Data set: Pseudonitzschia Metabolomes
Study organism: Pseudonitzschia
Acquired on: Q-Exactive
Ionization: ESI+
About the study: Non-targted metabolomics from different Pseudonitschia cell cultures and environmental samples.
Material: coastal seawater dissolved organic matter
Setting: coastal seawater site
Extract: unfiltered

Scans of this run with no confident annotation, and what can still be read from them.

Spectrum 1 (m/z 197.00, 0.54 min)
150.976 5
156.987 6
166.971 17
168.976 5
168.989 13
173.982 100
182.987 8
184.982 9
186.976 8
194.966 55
Reads as inorganic or metal-containing ion.

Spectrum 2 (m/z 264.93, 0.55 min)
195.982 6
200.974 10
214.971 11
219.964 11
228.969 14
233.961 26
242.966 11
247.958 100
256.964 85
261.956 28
Reads as inorganic or metal-containing ion.

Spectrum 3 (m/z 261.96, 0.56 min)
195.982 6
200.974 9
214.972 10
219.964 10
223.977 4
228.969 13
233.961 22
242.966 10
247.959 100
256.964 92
Reads as inorganic or metal-containing ion.

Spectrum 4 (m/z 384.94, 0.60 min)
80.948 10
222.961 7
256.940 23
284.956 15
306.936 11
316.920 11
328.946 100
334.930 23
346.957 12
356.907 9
Reads as inorganic or metal-containing ion.

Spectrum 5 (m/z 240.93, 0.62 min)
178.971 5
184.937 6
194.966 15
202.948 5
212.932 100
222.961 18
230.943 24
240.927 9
Reads as inorganic or metal-containing ion.

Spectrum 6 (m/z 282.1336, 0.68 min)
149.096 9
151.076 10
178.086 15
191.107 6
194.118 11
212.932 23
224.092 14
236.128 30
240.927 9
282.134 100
By mass alone: 149.096 C10H13O+.

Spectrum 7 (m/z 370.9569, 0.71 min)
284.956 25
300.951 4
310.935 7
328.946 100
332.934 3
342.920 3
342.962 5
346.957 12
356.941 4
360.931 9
Reads as inorganic or metal-containing ion.

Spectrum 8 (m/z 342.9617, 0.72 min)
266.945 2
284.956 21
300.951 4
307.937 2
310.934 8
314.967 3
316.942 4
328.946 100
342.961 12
Reads as inorganic or metal-containing ion.

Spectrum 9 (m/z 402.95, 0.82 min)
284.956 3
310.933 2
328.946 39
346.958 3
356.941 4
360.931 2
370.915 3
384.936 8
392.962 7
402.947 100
Reads as inorganic or metal-containing ion.

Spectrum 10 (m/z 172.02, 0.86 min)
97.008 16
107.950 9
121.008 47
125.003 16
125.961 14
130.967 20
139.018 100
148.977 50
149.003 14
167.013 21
Probably not a sample metabolite as such: calcium adduct ion, CaC6H11NCl+.

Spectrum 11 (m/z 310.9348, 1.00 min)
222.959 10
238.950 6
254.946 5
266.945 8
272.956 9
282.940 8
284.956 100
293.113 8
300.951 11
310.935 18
Reads as inorganic or metal-containing ion.

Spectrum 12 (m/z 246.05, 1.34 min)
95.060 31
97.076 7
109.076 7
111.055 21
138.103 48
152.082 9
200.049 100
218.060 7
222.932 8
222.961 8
By mass alone: 111.055 C5H7N2O+, 95.060 C5H7N2+.

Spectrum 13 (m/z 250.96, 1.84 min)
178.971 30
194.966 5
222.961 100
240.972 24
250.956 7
Reads as inorganic or metal-containing ion.

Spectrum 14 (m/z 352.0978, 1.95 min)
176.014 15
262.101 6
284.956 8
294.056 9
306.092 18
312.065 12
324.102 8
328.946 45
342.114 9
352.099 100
No annotation.

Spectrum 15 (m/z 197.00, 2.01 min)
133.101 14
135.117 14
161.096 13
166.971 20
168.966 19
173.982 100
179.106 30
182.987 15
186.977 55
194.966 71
Reads as inorganic or metal-containing ion. A better scan would help confirm this.

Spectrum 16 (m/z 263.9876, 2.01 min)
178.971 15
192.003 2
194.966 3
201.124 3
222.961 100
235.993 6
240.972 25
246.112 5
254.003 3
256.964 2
Reads as inorganic or metal-containing ion.

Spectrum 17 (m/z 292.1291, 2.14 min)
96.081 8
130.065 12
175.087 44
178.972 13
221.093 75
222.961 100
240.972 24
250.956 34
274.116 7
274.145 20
By mass alone: 130.065 C9H8N+, 96.081 C6H10N+.

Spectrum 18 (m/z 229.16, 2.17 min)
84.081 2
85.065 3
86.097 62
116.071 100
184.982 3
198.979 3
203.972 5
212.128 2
No annotation.

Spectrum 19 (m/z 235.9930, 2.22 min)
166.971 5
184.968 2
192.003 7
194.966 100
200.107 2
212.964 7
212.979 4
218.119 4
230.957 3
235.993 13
Reads as inorganic or metal-containing ion.

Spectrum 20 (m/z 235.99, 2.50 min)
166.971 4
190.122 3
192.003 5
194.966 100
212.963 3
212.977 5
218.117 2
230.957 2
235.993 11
Reads as inorganic or metal-containing ion.

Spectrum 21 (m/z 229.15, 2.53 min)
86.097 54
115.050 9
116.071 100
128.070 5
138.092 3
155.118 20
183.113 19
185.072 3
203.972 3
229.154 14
By mass alone: 86.097 C5H12N+.

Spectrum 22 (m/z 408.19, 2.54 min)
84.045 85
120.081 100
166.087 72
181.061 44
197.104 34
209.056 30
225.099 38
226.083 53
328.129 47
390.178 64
By mass alone: 120.081 C8H10N+, 84.045 C4H6NO+.

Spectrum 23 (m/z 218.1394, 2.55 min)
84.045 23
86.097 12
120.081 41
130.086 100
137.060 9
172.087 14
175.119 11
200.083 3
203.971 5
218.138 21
By mass alone: 172.087 C10H10N3+, 86.097 C5H12N+, 84.045 C4H6NO+.

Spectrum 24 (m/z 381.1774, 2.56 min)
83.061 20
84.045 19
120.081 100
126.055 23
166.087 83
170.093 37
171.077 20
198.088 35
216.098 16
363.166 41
By mass alone: 171.077 C7H11N2O3+, 120.081 C8H10N+, 84.045 C4H6NO+, 83.061 C4H7N2+.

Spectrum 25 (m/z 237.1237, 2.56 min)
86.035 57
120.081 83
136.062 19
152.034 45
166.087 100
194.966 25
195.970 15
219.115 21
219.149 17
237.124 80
By mass alone: 120.081 C8H10N+.

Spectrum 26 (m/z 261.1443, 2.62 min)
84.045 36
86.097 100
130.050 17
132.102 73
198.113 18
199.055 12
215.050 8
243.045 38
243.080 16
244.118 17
By mass alone: 130.050 C5H8NO3+, 86.097 C5H12N+, 84.045 C4H6NO+.

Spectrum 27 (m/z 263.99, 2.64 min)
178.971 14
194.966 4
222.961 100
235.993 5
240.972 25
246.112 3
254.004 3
Reads as inorganic or metal-containing ion.

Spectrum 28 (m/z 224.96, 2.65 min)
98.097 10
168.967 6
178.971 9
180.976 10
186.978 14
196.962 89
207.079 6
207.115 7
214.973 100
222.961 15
Reads as inorganic or metal-containing ion.

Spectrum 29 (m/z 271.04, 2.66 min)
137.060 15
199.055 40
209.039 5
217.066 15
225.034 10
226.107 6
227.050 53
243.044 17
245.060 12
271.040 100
Unknown.

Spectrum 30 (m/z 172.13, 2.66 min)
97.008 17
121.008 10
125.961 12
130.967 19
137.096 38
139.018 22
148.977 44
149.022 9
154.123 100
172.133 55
No confident match or formula.

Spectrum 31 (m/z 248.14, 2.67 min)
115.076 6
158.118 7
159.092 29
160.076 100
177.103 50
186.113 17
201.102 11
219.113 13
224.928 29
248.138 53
By mass alone: 159.092 C10H11N2+, 158.118 C8H16NO2+, 115.076 C6H11O2+.

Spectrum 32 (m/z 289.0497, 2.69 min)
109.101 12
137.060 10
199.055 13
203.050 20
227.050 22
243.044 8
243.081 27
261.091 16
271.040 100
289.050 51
By mass alone: 109.101 C8H13+.

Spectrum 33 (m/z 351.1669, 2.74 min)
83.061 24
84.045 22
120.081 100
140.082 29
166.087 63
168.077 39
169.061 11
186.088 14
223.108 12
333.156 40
By mass alone: 169.061 C7H9N2O3+, 140.082 C6H10N3O+, 120.081 C8H10N+, 84.045 C4H6NO+, 83.061 C4H7N2+.

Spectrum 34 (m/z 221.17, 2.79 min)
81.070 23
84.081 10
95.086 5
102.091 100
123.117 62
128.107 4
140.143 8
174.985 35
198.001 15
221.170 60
No confident match or formula.
